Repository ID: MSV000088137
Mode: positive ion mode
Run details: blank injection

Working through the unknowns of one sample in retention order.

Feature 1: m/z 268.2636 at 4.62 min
strong (>30%): 83.0856 [C6H11+] 268.2635 [precursor]
medium (5-30%): 55.0547 [C4H7+] 57.0704 [C4H9+] 60.0448 [C2H6NO+] 69.0702 [C5H9+] 73.0400 80.9480 81.0702 [C6H9+] 90.9766 97.1013 [C7H13+] 111.1169 [C8H15+] 132.9876 136.0623 140.0688 158.9644 181.0838 226.2532 [C15H32N+ (C2H2O lost)] 242.2479 [C15H32NO+ (C2H2 lost)] 246.8632
weak (<5%): 56.9610 58.9719
Annotation: Composition C17H34NO+; not identified further. A better scan would help confirm this. Confidence 0.98.
Structure candidates for C17H33NO [M+H]+, most likely first: 11% N-[(E)-pentadec-2-enyl]acetamide, CCCCCCCCCCCCC=CCNC(C)=O; 89% not listed

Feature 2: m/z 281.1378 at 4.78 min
strong (>30%): 69.0338 [C4H5O+] 107.0857 [C8H11+] 135.0807 [C9H11O+]
medium (5-30%): 55.0547 [C4H7+] 57.0340 [C3H5O+] 57.0704 [C4H9+] 60.0449 61.0289 [C2H5O2+] 69.0702 [C5H9+] 71.0859 [C5H11+] 81.0703 [C6H9+] 82.9451 83.0494 [C5H7O+] 83.0857 [C6H11+] 85.0286 [C4H5O2+] 85.1012 [C6H13+] 90.9767 91.8892 95.0857 [C7H11+] 97.1013 [C7H13+] 99.0806 [C6H11O+] 111.1171 [C8H15+] 129.0551 [C6H9O3+] 136.0842 190.8214 194.7833 216.9504 229.8606 240.2685 281.1378 [precursor]
Annotation: Likely formula C15H20O5 ([M+H]+, ion C15H21O5+). A better scan would help confirm this. Confidence 0.71.
Structure candidates for C15H20O5 [M+H]+, most likely first: 11% 2-(2-butanoyloxyethoxy)ethyl benzoate, CCCC(=O)OCCOCCOC(=O)c1ccccc1; 8% 2-[2-(2-methylpropanoyloxy)ethoxy]ethyl benzoate, CC(C)C(=O)OCCOCCOC(=O)c1ccccc1; 81% not listed

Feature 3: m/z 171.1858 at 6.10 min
strong (>30%): 100.1121 [C6H14N+ (C4H9N lost)]
medium (5-30%): 55.0548 [C4H7+] 72.0447 72.0811 [C4H10N+ (C6H13N lost)] 83.0856 [C6H11+ (C4H12N2 lost)] 86.0966 [C5H12N+ (C5H11N lost)] 89.0710 109.1013 111.0805 128.1436 [C8H18N+ (C2H5N lost)] 150.0143 171.1859 [precursor]
weak (<5%): 84.0446 88.9527 91.8873 91.8900 93.0700 130.0499 148.9771 149.9407
Annotation: Likely formula C10H22N2 ([M+H]+, ion C10H23N2+). Confidence 0.86.

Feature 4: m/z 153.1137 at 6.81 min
strong (>30%): 70.0655 [C4H8N+ (C3H5N3 lost)] 89.0021 95.0604 [C5H7N2+ (C2H6N2 lost)] 98.0074 110.0714 [C5H8N3+ (C2H5N lost)] 111.0917 [C6H11N2+ (CH2N2 lost)] 112.0870 [C5H10N3+ (C2H3N lost)] 136.0874 [C7H10N3+ (NH3 lost)] 153.1136 [precursor]
medium (5-30%): 71.0607 [C3H7N2+ (C4H6N2 lost)] 72.0811 [C4H10N+ (C3H3N3 lost)] 83.0605 [C4H7N2+ (C3H6N2 lost)] 88.0043 90.0008 95.0491 95.0855 97.0098 100.0110 100.0141 100.1096 101.0119 109.0762 [C6H9N2+ (CH4N2 lost)] 111.0797 113.0711 113.1073 [C6H13N2+ (CN2 lost)] 113.9638 114.0915 114.1028 [C5H12N3+ (C2HN lost)] 115.9640 117.9598 135.9705 137.1237 140.9760 144.1602
Annotation: Composition C7H13N4+; not identified further. A better scan would help confirm this. Confidence 0.92.

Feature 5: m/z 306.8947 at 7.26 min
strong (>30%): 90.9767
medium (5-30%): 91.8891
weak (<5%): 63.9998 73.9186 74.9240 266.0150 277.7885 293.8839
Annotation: Likely inorganic or metal-containing ion. Confidence 0.65.
